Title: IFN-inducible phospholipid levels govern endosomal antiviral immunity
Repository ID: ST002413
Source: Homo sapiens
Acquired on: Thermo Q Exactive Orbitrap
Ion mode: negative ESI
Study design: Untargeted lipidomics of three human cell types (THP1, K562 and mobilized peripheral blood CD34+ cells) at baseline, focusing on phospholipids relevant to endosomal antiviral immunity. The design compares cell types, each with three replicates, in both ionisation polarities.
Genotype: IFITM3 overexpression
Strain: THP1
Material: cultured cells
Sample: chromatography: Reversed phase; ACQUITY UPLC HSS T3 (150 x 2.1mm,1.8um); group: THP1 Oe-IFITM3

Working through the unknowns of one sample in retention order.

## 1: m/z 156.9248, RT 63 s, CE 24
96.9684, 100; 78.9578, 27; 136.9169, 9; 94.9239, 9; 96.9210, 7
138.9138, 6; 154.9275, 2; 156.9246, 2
Likely inorganic or metal-containing ion.

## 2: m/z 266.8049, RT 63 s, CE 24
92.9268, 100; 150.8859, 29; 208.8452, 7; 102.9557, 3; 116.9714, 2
Reads as salt cluster ion (Cl5Na4-).

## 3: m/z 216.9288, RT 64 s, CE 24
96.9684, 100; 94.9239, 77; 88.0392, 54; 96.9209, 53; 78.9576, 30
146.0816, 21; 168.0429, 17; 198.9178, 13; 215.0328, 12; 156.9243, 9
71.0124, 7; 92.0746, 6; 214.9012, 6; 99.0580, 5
Likely inorganic or metal-containing ion. The spectrum may be mixed.
